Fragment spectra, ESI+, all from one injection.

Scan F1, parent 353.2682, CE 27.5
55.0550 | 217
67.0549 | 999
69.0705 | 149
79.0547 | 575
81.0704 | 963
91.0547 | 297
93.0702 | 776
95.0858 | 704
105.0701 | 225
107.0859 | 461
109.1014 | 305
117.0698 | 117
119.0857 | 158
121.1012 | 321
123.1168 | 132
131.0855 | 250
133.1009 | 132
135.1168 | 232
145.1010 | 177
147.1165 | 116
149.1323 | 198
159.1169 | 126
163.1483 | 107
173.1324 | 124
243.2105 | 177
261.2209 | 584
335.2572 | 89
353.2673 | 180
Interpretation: Tentatively the lipid MG 18:3 (C21H36O4, [M+H]+). Confidence 0.57.
Fragment ions: 353.2673: precursor; 335.2572: C21H35O3+; 261.2209: C18H29O+; 243.2105: C18H27+; 173.1324: C13H17+; 163.1483: C12H19+; 159.1169: C12H15+; 149.1323: C11H17+; 147.1165: C11H15+; 145.1010: C11H13+; 135.1168: C10H15+; 133.1009: C10H13+; 131.0855: C10H11+; 123.1168: C9H15+; 121.1012: C9H13+; 119.0857: C9H11+; 117.0698: C9H9+; 109.1014: C8H13+; 107.0859: C8H11+; 105.0701: C8H9+; 95.0858: C7H11+; 93.0702: C7H9+; 91.0547: C7H7+; 81.0704: C6H9+; 79.0547: C6H7+; 69.0705: C5H9+; 67.0549: C5H7+; 55.0550: C4H7+

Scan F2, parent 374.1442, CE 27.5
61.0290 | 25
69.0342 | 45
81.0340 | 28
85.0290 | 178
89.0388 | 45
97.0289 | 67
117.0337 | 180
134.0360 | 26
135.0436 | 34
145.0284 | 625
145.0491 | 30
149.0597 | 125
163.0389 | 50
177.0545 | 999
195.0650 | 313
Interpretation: [M+NH4]+ of C16H20O9; a weak lead is COc1cc(C=CC(=O)O)ccc1OC1OC(CO)C(O)C(O)C1O or something close to it. Confidence 0.61.
Fragment ions: 195.0650: C10H11O4+; 177.0545: C10H9O3+; 163.0389: C9H7O3+; 149.0597: C9H9O2+; 145.0284: C9H5O2+; 117.0337: C8H5O+; 97.0289: C5H5O2+; 89.0388: C7H5+; 85.0290: C4H5O2+; 69.0342: C4H5O+
Chance of each structure for C16H20O9 [M+NH4]+: COc1cc(C=CC(=O)O)ccc1OC1OC(CO)C(O)C(O)C1O (0.61); Feruloyl Hexoside, COc1cc(C=CC(=O)OC2OC(CO)C(O)C(O)C2O)ccc1O (0.12); not listed (0.27)

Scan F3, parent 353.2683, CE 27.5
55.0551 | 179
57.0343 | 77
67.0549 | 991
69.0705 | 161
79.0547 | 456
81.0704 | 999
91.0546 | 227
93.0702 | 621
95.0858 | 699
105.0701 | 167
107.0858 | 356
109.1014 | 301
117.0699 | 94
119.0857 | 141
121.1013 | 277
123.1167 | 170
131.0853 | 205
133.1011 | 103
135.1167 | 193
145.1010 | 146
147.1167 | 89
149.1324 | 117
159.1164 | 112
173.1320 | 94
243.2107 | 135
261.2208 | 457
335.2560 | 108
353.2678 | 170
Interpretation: Tentatively the lipid MG 18:3 (C21H36O4, [M+H]+). Confidence 0.57.
Fragment ions: 353.2678: precursor; 261.2208: C18H29O+; 243.2107: C18H27+; 173.1320: C13H17+; 159.1164: C12H15+; 149.1324: C11H17+; 147.1167: C11H15+; 145.1010: C11H13+; 135.1167: C10H15+; 133.1011: C10H13+; 131.0853: C10H11+; 123.1167: C9H15+; 121.1013: C9H13+; 119.0857: C9H11+; 117.0699: C9H9+; 109.1014: C8H13+; 107.0858: C8H11+; 105.0701: C8H9+; 95.0858: C7H11+; 93.0702: C7H9+; 91.0546: C7H7+; 81.0704: C6H9+; 79.0547: C6H7+; 69.0705: C5H9+; 67.0549: C5H7+; 57.0343: C3H5O+; 55.0551: C4H7+

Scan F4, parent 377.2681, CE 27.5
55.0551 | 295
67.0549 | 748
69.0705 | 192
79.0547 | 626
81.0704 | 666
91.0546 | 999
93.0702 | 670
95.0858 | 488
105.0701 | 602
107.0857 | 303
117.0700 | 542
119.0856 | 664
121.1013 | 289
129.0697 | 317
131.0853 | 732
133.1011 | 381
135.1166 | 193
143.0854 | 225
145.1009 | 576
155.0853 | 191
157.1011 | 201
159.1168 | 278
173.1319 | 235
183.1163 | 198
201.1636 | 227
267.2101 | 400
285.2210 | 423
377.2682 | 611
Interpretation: Likely the lipid MG 20:5 (C23H36O4, [M+H]+). Confidence 0.76.
Fragment ions: 377.2682: precursor; 285.2210: C20H29O+; 267.2101: C20H27+; 201.1636: C15H21+; 183.1163: C14H15+; 173.1319: C13H17+; 159.1168: C12H15+; 157.1011: C12H13+; 155.0853: C12H11+; 145.1009: C11H13+; 143.0854: C11H11+; 135.1166: C10H15+; 133.1011: C10H13+; 131.0853: C10H11+; 129.0697: C10H9+; 121.1013: C9H13+; 119.0856: C9H11+; 117.0700: C9H9+; 107.0857: C8H11+; 105.0701: C8H9+; 95.0858: C7H11+; 93.0702: C7H9+; 91.0546: C7H7+; 81.0704: C6H9+; 79.0547: C6H7+; 69.0705: C5H9+; 67.0549: C5H7+; 55.0551: C4H7+

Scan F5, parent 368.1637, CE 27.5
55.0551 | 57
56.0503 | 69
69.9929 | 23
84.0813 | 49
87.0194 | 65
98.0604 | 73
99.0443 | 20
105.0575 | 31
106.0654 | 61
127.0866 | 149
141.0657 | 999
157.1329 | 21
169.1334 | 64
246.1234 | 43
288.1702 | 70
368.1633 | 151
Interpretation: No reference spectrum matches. Candidate ion formulas, none certain: C17H26N3O4S+ (81% of fragment height). Top candidate: [M+H]+ of C17H25N3O4S. If C17H26N3O4S+: peaks explained: 288.1702 C16H22N3O2+, 246.1234 C13H16N3O2+, 169.1334 C9H17N2O+, 141.0657 C6H9N2O2+, 127.0866 C6H11N2O+, 106.0654 C7H8N+, 98.0604 C5H8NO+, 87.0194 C2H3N2O2+, 84.0813 C5H10N+, 56.0503 C3H6N+, 55.0551 C4H7+.

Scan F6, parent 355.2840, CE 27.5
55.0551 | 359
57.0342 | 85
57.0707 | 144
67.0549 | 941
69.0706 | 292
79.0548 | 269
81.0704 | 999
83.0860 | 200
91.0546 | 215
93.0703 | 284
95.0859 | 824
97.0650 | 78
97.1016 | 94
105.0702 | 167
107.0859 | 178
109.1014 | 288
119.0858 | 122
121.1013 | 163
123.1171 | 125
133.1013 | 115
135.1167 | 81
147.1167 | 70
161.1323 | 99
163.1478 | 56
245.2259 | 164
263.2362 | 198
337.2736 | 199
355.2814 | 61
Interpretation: C21H39O4+; most likely C21H38O4 as [M+H]+. No structure assigned. Confidence 0.95.
Fragment ions: 355.2814: precursor; 337.2736: C21H37O3+; 263.2362: C18H31O+; 245.2259: C18H29+; 163.1478: C12H19+; 161.1323: C12H17+; 147.1167: C11H15+; 135.1167: C10H15+; 133.1013: C10H13+; 123.1171: C9H15+; 121.1013: C9H13+; 119.0858: C9H11+; 109.1014: C8H13+; 107.0859: C8H11+; 105.0702: C8H9+; 97.1016: C7H13+; 97.0650: C6H9O+; 95.0859: C7H11+; 93.0703: C7H9+; 91.0546: C7H7+; 83.0860: C6H11+; 81.0704: C6H9+; 79.0548: C6H7+; 69.0706: C5H9+; 67.0549: C5H7+; 57.0707: C4H9+; 57.0342: C3H5O+; 55.0551: C4H7+

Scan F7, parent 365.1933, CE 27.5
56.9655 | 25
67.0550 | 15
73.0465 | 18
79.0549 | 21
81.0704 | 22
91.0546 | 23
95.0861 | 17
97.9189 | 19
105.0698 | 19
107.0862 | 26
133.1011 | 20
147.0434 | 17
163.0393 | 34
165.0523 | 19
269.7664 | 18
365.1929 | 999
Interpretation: Tentative composition C18H30NaO6+. Confidence 0.61.
Fragment ions: 365.1929: precursor; 165.0523: C7H10NaO3+; 163.0393: C9H7O3+; 147.0434: C9H7O2+; 133.1011: C10H13+; 107.0862: C8H11+; 105.0698: C8H9+; 95.0861: C7H11+; 91.0546: C7H7+; 81.0704: C6H9+; 79.0549: C6H7+; 67.0550: C5H7+

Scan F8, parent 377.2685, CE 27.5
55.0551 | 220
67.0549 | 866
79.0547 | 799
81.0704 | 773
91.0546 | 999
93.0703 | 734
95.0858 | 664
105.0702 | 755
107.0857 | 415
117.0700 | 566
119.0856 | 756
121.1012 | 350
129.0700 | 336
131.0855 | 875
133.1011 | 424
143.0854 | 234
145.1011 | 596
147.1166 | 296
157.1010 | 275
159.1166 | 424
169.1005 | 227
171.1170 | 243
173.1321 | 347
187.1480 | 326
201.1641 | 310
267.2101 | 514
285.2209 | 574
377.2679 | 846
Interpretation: Likely the lipid MG 20:5 (C23H36O4, [M+H]+). Confidence 0.76.
Fragment ions: 377.2679: precursor; 285.2209: C20H29O+; 267.2101: C20H27+; 201.1641: C15H21+; 187.1480: C14H19+; 173.1321: C13H17+; 171.1170: C13H15+; 169.1005: C13H13+; 159.1166: C12H15+; 157.1010: C12H13+; 147.1166: C11H15+; 145.1011: C11H13+; 143.0854: C11H11+; 133.1011: C10H13+; 131.0855: C10H11+; 129.0700: C10H9+; 121.1012: C9H13+; 119.0856: C9H11+; 117.0700: C9H9+; 107.0857: C8H11+; 105.0702: C8H9+; 95.0858: C7H11+; 93.0703: C7H9+; 91.0546: C7H7+; 81.0704: C6H9+; 79.0547: C6H7+; 67.0549: C5H7+; 55.0551: C4H7+

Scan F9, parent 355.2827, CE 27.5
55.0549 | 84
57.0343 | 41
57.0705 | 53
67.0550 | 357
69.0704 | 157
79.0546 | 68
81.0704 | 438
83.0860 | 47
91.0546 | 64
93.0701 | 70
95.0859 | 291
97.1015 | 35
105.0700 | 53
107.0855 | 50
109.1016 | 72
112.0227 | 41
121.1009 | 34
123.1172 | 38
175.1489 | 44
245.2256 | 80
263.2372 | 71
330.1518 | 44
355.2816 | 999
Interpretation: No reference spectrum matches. No formula scored well. Fragments with one fitting formula: 123.1172 C9H15+, 121.1009 C9H13+, 109.1016 C8H13+, 107.0855 C8H11+, 105.0700 C8H9+, 97.1015 C7H13+, 95.0859 C7H11+, 93.0701 C7H9+, 91.0546 C7H7+, 83.0860 C6H11+, 81.0704 C6H9+, 79.0546 C6H7+, 69.0704 C5H9+.

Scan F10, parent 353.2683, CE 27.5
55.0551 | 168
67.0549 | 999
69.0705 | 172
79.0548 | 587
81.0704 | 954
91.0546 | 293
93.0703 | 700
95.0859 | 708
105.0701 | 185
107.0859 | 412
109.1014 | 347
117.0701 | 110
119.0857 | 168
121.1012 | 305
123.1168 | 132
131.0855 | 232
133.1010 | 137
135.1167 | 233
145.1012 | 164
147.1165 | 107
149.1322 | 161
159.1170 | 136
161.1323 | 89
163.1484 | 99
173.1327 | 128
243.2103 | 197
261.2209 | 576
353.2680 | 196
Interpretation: Tentatively the lipid MG 18:3 (C21H36O4, [M+H]+). Confidence 0.57.
Fragment ions: 353.2680: precursor; 261.2209: C18H29O+; 243.2103: C18H27+; 173.1327: C13H17+; 163.1484: C12H19+; 161.1323: C12H17+; 159.1170: C12H15+; 149.1322: C11H17+; 147.1165: C11H15+; 145.1012: C11H13+; 135.1167: C10H15+; 133.1010: C10H13+; 131.0855: C10H11+; 123.1168: C9H15+; 121.1012: C9H13+; 119.0857: C9H11+; 117.0701: C9H9+; 109.1014: C8H13+; 107.0859: C8H11+; 105.0701: C8H9+; 95.0859: C7H11+; 93.0703: C7H9+; 91.0546: C7H7+; 81.0704: C6H9+; 79.0548: C6H7+; 69.0705: C5H9+; 67.0549: C5H7+; 55.0551: C4H7+

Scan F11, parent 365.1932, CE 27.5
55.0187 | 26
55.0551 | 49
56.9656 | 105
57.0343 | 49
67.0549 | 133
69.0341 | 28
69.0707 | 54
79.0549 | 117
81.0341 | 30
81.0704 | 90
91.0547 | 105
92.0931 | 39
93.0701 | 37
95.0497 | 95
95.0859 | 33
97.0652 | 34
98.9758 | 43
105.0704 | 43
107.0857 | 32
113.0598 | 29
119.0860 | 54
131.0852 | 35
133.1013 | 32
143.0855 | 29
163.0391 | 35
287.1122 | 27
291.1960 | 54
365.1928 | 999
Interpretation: Tentative composition C18H30NaO6+. Confidence 0.61.
Fragment ions: 365.1928: precursor; 291.1960: C18H27O3+; 163.0391: C9H7O3+; 143.0855: C11H11+; 133.1013: C10H13+; 131.0852: C10H11+; 119.0860: C9H11+; 113.0598: C6H9O2+; 107.0857: C8H11+; 105.0704: C8H9+; 97.0652: C6H9O+; 95.0859: C7H11+; 95.0497: C6H7O+; 93.0701: C7H9+; 91.0547: C7H7+; 81.0704: C6H9+; 81.0341: C5H5O+; 79.0549: C6H7+; 69.0707: C5H9+; 69.0341: C4H5O+; 67.0549: C5H7+; 57.0343: C3H5O+; 55.0551: C4H7+; 55.0187: C3H3O+

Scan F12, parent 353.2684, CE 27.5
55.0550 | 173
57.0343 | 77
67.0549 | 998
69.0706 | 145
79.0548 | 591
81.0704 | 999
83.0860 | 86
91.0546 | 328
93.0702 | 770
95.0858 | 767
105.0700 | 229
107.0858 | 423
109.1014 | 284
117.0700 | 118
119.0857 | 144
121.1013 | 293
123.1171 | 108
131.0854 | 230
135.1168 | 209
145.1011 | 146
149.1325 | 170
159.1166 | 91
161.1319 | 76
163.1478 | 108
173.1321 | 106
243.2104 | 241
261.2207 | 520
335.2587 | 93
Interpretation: Tentatively the lipid MG 18:3 (C21H36O4, [M+H]+). Confidence 0.57.
Fragment ions: 335.2587: C21H35O3+; 261.2207: C18H29O+; 243.2104: C18H27+; 173.1321: C13H17+; 163.1478: C12H19+; 161.1319: C12H17+; 159.1166: C12H15+; 149.1325: C11H17+; 145.1011: C11H13+; 135.1168: C10H15+; 131.0854: C10H11+; 123.1171: C9H15+; 121.1013: C9H13+; 119.0857: C9H11+; 117.0700: C9H9+; 109.1014: C8H13+; 107.0858: C8H11+; 105.0700: C8H9+; 95.0858: C7H11+; 93.0702: C7H9+; 91.0546: C7H7+; 83.0860: C6H11+; 81.0704: C6H9+; 79.0548: C6H7+; 69.0706: C5H9+; 67.0549: C5H7+; 57.0343: C3H5O+; 55.0550: C4H7+

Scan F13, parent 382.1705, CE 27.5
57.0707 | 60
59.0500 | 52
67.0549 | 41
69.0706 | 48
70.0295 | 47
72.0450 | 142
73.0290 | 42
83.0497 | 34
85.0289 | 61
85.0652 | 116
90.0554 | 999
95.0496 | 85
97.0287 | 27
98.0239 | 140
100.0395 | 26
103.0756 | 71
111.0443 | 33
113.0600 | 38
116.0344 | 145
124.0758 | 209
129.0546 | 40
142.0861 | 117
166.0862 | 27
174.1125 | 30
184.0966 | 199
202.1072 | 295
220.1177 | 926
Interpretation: [M+H]+ of C15H27NO10; a weak lead is CC(C)(COC1OC(CO)C(O)C(O)C1O)C(O)C(=O)NCCC(=O)O or something close to it. Confidence 0.67.
Fragment ions: 220.1177: C9H18NO5+; 202.1072: C9H16NO4+; 184.0966: C9H14NO3+; 142.0861: C7H12NO2+; 129.0546: C6H9O3+; 124.0758: C7H10NO+; 116.0344: C4H6NO3+; 103.0756: C5H11O2+; 98.0239: C4H4NO2+; 95.0496: C6H7O+; 90.0554: C3H8NO2+; 85.0652: C5H9O+; 85.0289: C4H5O2+; 73.0290: C3H5O2+; 72.0450: C3H6NO+; 70.0295: C3H4NO+; 69.0706: C5H9+; 67.0549: C5H7+; 59.0500: C3H7O+; 57.0707: C4H9+
Chance of each structure for C15H27NO10 [M+H]+: CC(C)(COC1OC(CO)C(O)C(O)C1O)C(O)C(=O)NCCC(=O)O (0.23); not listed (0.77)

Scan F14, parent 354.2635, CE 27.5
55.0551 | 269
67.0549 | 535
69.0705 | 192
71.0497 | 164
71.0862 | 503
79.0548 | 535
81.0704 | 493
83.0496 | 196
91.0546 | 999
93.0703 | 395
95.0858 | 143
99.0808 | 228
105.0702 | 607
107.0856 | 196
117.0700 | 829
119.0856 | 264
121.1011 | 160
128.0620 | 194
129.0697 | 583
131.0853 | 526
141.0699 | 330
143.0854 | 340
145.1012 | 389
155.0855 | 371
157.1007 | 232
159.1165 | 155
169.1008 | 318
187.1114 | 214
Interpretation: C20H36NO4+; most likely C20H32O4 as [M+NH4]+. No structure assigned. Confidence 0.77.
Fragment ions: 187.1114: C13H15O+; 169.1008: C13H13+; 159.1165: C12H15+; 157.1007: C12H13+; 155.0855: C12H11+; 145.1012: C11H13+; 143.0854: C11H11+; 141.0699: C11H9+; 131.0853: C10H11+; 129.0697: C10H9+; 128.0620: C10H8+•; 121.1011: C9H13+; 119.0856: C9H11+; 117.0700: C9H9+; 107.0856: C8H11+; 105.0702: C8H9+; 99.0808: C6H11O+; 95.0858: C7H11+; 93.0703: C7H9+; 91.0546: C7H7+; 83.0496: C5H7O+; 81.0704: C6H9+; 79.0548: C6H7+; 71.0862: C5H11+; 71.0497: C4H7O+; 69.0705: C5H9+; 67.0549: C5H7+; 55.0551: C4H7+

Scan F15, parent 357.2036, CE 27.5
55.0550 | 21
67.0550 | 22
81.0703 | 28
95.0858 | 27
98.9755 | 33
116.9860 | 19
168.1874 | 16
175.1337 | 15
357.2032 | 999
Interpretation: Tentative composition C20H30NaO4+. Confidence 0.56.
Fragment ions: 357.2032: precursor; 175.1337: C9H19O3+; 95.0858: C7H11+; 81.0703: C6H9+; 67.0550: C5H7+; 55.0550: C4H7+

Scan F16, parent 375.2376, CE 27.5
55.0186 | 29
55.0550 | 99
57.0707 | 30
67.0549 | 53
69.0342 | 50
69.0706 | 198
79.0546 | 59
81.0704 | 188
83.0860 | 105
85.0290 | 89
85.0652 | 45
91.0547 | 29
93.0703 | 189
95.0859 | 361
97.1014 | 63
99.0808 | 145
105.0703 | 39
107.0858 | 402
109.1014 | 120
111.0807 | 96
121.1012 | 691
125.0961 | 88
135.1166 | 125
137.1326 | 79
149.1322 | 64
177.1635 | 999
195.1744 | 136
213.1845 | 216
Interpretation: [M+H]+ of C19H34O7; a weak lead is Tsangane L 3-glucoside, CC1=C(CCC(C)O)C(C)(C)CC(OC2OC(CO)C(O)C(O)C2O)C1 or something close to it. Class: Prenol lipids. Confidence 0.63.
Fragment ions: 213.1845: C13H25O2+; 195.1744: C13H23O+; 177.1635: C13H21+; 149.1322: C11H17+; 137.1326: C10H17+; 135.1166: C10H15+; 125.0961: C8H13O+; 121.1012: C9H13+; 111.0807: C7H11O+; 109.1014: C8H13+; 107.0858: C8H11+; 99.0808: C6H11O+; 97.1014: C7H13+; 95.0859: C7H11+; 93.0703: C7H9+; 85.0652: C5H9O+; 85.0290: C4H5O2+; 83.0860: C6H11+; 81.0704: C6H9+; 79.0546: C6H7+; 69.0706: C5H9+; 69.0342: C4H5O+; 67.0549: C5H7+; 55.0550: C4H7+
Chance of each structure for C19H34O7 [M+H]+: Tsangane L 3-glucoside, CC1=C(CCC(C)O)C(C)(C)CC(OC2OC(CO)C(O)C(O)C2O)C1 (0.32); CC1=C(CCC(C)OC2OC(CO)C(O)C(O)C2O)C(C)(C)CC(O)C1 (0.12); not listed (0.56)

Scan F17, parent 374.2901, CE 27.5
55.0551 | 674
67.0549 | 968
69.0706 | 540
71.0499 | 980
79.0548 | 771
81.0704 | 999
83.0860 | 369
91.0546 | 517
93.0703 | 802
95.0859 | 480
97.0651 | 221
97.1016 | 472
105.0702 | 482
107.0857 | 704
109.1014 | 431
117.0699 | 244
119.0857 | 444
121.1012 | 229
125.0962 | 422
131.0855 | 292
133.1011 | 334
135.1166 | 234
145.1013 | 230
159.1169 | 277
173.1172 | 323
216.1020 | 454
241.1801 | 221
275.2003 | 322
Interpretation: C20H40NO5+; most likely C20H36O5 as [M+NH4]+. No structure assigned. Confidence 0.84.
Fragment ions: 275.2003: C18H27O2+; 241.1801: C14H25O3+; 173.1172: C9H17O3+; 159.1169: C12H15+; 145.1013: C11H13+; 135.1166: C10H15+; 133.1011: C10H13+; 131.0855: C10H11+; 125.0962: C8H13O+; 121.1012: C9H13+; 119.0857: C9H11+; 117.0699: C9H9+; 109.1014: C8H13+; 107.0857: C8H11+; 105.0702: C8H9+; 97.1016: C7H13+; 97.0651: C6H9O+; 95.0859: C7H11+; 93.0703: C7H9+; 91.0546: C7H7+; 83.0860: C6H11+; 81.0704: C6H9+; 79.0548: C6H7+; 71.0499: C4H7O+; 69.0706: C5H9+; 67.0549: C5H7+; 55.0551: C4H7+

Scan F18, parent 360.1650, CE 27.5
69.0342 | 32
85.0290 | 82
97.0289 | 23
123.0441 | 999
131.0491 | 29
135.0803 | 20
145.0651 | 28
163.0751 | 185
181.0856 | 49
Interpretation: [M+NH4]+ of C16H22O8; a weak lead is CC(=O)CCc1ccc(OC2OC(CO)C(O)C(O)C2O)c(O)c1 or something close to it. Confidence 0.51.
Fragment ions: 181.0856: C10H13O3+; 163.0751: C10H11O2+; 123.0441: C7H7O2+; 85.0290: C4H5O2+
Chance of each structure for C16H22O8 [M+NH4]+: Myzodendrone, CC(=O)CCc1ccc(O)c(OC2OC(CO)C(O)C(O)C2O)c1 (0.16); CC(=O)CCc1ccc(OC2OC(CO)C(O)C(O)C2O)c(O)c1 (0.08); not listed (0.76)

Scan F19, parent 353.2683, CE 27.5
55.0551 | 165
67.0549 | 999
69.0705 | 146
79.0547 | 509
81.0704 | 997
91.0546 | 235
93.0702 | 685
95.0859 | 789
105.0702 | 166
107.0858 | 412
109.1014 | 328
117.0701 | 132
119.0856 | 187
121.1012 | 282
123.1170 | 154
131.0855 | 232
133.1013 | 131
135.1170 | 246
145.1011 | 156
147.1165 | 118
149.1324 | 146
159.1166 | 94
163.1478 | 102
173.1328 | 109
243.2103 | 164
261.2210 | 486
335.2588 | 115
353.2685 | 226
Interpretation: Tentatively the lipid MG 18:3 (C21H36O4, [M+H]+). Confidence 0.57.
Fragment ions: 353.2685: precursor; 335.2588: C21H35O3+; 261.2210: C18H29O+; 243.2103: C18H27+; 173.1328: C13H17+; 163.1478: C12H19+; 159.1166: C12H15+; 149.1324: C11H17+; 147.1165: C11H15+; 145.1011: C11H13+; 135.1170: C10H15+; 133.1013: C10H13+; 131.0855: C10H11+; 123.1170: C9H15+; 121.1012: C9H13+; 119.0856: C9H11+; 117.0701: C9H9+; 109.1014: C8H13+; 107.0858: C8H11+; 105.0702: C8H9+; 95.0859: C7H11+; 93.0702: C7H9+; 91.0546: C7H7+; 81.0704: C6H9+; 79.0547: C6H7+; 69.0705: C5H9+; 67.0549: C5H7+; 55.0551: C4H7+

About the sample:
Species named by the depositors: Alsophila spinulosa
Acquired on: Q Exactive
Project: Reference metabolome of Alsophila spinulosa, several tissues, redundant spectra removed
